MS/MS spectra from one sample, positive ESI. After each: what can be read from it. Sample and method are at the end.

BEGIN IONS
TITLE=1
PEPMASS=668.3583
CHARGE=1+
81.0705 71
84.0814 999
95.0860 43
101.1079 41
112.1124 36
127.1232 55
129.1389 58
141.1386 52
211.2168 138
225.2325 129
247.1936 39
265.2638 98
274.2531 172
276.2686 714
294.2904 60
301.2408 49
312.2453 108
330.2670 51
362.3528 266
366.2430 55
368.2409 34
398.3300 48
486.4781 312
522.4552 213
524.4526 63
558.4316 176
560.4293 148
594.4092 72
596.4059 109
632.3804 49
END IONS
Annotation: Low-mass fragments fit 141.1386 C8H17N2+, 129.1389 C7H17N2+, 127.1232 C7H15N2+, 84.0814 C5H10N+, 81.0705 C6H9+. tR 534 s.

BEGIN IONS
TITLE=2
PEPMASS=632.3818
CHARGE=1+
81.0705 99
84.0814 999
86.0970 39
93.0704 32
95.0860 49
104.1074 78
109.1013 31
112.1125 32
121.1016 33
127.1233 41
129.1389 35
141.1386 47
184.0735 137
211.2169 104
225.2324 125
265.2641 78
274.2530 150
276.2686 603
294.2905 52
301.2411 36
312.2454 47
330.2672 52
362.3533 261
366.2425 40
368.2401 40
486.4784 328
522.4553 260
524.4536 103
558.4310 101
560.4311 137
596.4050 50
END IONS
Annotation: Low-mass fragments fit 104.1074 C5H14NO+, 84.0814 C5H10N+, 81.0705 C6H9+. tR 536 s.

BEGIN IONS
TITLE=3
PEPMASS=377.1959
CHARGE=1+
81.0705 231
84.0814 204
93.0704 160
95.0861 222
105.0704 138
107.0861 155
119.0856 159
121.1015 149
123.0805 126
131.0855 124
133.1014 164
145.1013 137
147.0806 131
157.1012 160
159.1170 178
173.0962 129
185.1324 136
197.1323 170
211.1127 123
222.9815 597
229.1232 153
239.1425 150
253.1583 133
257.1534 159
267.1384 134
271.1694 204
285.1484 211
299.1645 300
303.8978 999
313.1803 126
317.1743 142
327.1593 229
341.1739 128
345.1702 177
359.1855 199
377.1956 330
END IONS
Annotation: Neutral losses: H2O to 359.1855, CH4O to 345.1702, CH2O2 + H2O to 313.1803, C6H12O6 to 197.1323. Low-mass fragments fit 159.1170 C12H15+, 157.1012 C12H13+, 145.1013 C11H13+, 133.1014 C10H13+, 131.0855 C10H11+, 123.0805 C8H11O+, 121.1015 C9H13+, 119.0856 C9H11+, 107.0861 C8H11+, 105.0704 C8H9+, 95.0861 C7H11+, 93.0704 C7H9+, 84.0814 C5H10N+, 81.0705 C6H9+. tR 536 s.

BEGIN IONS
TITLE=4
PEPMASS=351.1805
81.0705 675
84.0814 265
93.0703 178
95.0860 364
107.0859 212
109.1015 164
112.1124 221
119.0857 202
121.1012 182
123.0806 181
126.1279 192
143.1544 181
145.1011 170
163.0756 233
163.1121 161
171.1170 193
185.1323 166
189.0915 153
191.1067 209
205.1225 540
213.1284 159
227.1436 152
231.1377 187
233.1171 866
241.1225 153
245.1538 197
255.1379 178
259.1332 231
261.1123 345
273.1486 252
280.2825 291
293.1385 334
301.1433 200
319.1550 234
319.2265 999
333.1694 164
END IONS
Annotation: Neutral losses: CH4O to 319.1550, C6H10O4 to 205.1225, C6H12O6 to 171.1170. Low-mass fragments fit 171.1170 C13H15+, 163.1121 C11H15O+, 145.1011 C11H13+, 143.1544 C8H19N2+, 126.1279 C8H16N+, 123.0806 C8H11O+, 121.1012 C9H13+, 119.0857 C9H11+, 112.1124 C7H14N+, 109.1015 C8H13+, 107.0859 C8H11+, 95.0860 C7H11+, 93.0703 C7H9+, 84.0814 C5H10N+, 81.0705 C6H9+. tR 538 s.

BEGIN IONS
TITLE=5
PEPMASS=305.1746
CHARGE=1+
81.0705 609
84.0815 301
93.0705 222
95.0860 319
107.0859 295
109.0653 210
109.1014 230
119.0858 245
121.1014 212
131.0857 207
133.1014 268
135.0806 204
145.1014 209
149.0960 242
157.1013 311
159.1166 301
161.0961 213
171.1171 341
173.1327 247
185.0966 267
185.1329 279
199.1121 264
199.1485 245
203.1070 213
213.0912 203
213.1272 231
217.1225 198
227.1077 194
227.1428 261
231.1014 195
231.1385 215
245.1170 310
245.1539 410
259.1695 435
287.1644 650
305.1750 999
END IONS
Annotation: Neutral losses: H2O to 287.1644, CH2O2 to 259.1695, C2H4O2 to 245.1539, C6H10O4 to 159.1166. Low-mass fragments fit 173.1327 C13H17+, 171.1171 C13H15+, 157.1013 C12H13+, 145.1014 C11H13+, 135.0806 C9H11O+, 133.1014 C10H13+, 131.0857 C10H11+, 121.1014 C9H13+, 119.0858 C9H11+, 109.1014 C8H13+, 109.0653 C7H9O+, 107.0859 C8H11+, 95.0860 C7H11+, 93.0705 C7H9+, 84.0815 C5H10N+, 81.0705 C6H9+. tR 539 s.

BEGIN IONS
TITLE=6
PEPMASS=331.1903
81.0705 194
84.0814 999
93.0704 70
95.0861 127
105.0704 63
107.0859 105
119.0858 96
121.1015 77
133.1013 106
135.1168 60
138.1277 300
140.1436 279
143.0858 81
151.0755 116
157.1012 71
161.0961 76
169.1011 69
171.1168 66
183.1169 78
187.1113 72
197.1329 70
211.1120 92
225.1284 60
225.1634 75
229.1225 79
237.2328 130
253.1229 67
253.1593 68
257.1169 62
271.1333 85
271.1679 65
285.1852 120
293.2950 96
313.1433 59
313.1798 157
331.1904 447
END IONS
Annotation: Neutral losses: H2O to 313.1798, CH2O2 to 285.1852. Low-mass fragments fit 171.1168 C13H15+, 169.1011 C13H13+, 157.1012 C12H13+, 143.0858 C11H11+, 140.1436 C9H18N+, 138.1277 C9H16N+, 135.1168 C10H15+, 133.1013 C10H13+, 121.1015 C9H13+, 119.0858 C9H11+, 107.0859 C8H11+, 105.0704 C8H9+, 95.0861 C7H11+, 93.0704 C7H9+, 84.0814 C5H10N+, 81.0705 C6H9+. tR 539 s.

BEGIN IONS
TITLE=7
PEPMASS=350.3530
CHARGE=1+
75.0923 127 C3H11N2+
79.0549 57 C6H7+
81.0705 456 C6H9+
84.0814 213 C5H10N+
93.0703 28 C7H9+
95.0860 195 C7H11+
98.0968 50 C6H12N+
107.0859 41 C8H11+
109.1014 29 C8H13+
112.1124 330 C7H14N+
119.0862 30 C9H11+
126.1280 246 C8H16N+
129.1388 123 C7H17N2+
131.0858 25 C10H11+
133.1008 26 C10H13+
137.1330 35 C10H17+
143.1543 232 C8H19N2+
157.1014 24 C12H13+
171.1171 25 C13H15+
173.1324 25 C13H17+
194.1905 53 C13H24N+
197.2014 67 C12H25N2+
214.2278 165 C12H28N3+
225.2322 31
255.1379 35
265.2639 49 C17H33N2+
271.1696 28
273.1483 34
279.2795 267 C18H35N2+
287.1641 39
301.1431 31
315.1590 50
315.1952 35
333.1696 86
333.2062 43
350.3528 999 C22H44N3+ precursor
END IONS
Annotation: Tentatively CC(C)=CCCC(C)=CCCC(C)=CCNCCCNCCCCN or a related isomer (C22H43N3, [M+H]+). Likely class: Organonitrogen compounds. Estimated probability 0.52. tR 540 s.

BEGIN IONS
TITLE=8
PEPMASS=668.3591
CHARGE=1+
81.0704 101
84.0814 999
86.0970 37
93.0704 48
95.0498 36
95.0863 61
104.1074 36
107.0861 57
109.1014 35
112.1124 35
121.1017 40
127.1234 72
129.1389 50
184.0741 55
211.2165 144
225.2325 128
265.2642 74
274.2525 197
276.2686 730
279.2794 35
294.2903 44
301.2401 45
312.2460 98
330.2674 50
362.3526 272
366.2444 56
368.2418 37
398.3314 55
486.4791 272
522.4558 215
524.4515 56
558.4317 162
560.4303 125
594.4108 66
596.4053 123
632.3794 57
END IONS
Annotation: Low-mass fragments fit 127.1234 C7H15N2+, 107.0861 C8H11+, 95.0863 C7H11+, 84.0814 C5H10N+, 81.0704 C6H9+. tR 540 s.

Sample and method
Source given for the study: environmental samples
Mass spectrometer: Q Exactive
Preparation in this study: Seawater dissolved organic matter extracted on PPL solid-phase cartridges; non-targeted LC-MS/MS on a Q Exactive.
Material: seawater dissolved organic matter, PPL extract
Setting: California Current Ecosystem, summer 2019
Extract: PPL solid-phase extraction
Project: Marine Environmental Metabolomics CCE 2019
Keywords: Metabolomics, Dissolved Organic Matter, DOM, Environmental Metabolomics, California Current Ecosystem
